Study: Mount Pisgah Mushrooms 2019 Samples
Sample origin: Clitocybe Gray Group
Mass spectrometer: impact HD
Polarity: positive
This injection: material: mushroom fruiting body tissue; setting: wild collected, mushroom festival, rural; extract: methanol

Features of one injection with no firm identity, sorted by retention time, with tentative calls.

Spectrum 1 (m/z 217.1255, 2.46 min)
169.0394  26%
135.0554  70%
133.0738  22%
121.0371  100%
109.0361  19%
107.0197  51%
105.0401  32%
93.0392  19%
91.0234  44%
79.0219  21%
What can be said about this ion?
No confident formula. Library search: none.

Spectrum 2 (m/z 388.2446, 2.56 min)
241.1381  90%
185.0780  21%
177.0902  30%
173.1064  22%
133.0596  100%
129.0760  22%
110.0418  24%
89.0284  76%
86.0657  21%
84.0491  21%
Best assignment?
Low-mass fragments fit 173.1064 C11H13N2+. No confident formula. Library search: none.

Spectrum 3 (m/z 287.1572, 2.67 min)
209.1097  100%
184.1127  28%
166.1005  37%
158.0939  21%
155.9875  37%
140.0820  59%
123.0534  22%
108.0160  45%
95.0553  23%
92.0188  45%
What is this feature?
Neutral losses: C6H6 to 209.1097. No confident formula. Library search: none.

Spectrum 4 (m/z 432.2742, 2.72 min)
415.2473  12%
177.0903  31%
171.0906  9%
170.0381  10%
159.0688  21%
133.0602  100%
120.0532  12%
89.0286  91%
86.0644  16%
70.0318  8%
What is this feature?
Neutral losses: NH3 to 415.2473. No confident formula. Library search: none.

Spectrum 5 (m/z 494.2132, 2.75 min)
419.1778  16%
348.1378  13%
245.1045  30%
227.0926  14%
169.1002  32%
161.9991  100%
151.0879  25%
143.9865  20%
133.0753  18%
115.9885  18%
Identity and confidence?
Low-mass fragments fit 169.1002 C13H13+, 133.0753 C8H9N2+. No confident formula. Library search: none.

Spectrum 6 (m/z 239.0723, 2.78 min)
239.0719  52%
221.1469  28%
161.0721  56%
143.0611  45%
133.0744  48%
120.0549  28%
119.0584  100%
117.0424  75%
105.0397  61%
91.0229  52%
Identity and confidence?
No confident formula. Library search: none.

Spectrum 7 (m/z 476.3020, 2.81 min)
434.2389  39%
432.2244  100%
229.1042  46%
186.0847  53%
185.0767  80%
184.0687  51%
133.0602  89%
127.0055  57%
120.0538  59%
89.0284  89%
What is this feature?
No confident formula. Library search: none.

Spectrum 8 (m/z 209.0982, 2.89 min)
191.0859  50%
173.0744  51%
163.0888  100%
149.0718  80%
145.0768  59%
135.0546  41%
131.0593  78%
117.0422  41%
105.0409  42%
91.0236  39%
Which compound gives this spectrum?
No confident formula. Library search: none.

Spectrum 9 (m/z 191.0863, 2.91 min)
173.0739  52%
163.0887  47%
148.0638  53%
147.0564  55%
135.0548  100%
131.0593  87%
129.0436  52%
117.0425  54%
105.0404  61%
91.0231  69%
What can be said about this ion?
No confident formula. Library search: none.

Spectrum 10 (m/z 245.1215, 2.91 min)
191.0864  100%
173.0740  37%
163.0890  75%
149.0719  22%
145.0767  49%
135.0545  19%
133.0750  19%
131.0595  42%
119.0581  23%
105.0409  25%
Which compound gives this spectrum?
No confident formula. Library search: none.

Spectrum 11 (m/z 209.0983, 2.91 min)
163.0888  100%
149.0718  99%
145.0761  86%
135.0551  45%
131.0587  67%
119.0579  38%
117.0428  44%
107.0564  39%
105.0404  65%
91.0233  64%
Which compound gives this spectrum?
No confident formula. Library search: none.

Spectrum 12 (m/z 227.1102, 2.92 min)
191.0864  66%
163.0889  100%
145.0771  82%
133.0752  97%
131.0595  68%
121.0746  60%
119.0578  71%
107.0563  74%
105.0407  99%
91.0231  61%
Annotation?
No confident formula. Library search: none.

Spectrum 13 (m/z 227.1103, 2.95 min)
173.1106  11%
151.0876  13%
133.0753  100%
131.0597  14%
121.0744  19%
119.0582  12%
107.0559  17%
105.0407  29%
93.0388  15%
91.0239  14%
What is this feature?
No confident formula. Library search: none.

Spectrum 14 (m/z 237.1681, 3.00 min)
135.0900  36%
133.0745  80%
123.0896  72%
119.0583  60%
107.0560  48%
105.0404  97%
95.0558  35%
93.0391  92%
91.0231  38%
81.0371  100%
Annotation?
No confident formula. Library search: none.

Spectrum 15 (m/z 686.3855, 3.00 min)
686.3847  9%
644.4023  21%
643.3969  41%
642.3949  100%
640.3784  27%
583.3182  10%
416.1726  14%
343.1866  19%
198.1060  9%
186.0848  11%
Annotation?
Best ion formula, uncertain: C32H53N7NaO8+. (p = 0.59).
Fragment ions: 686.3847: C32H53N7NaO8+ precursor; 642.3949: C31H53N7NaO6+ (loss of CO2); 640.3784: C31H51N7NaO6+ (loss of CH2O2); 583.3182: C28H44N6NaO6+; 416.1726: C22H26NO7+; 186.0848: C5H13N3NaO3+
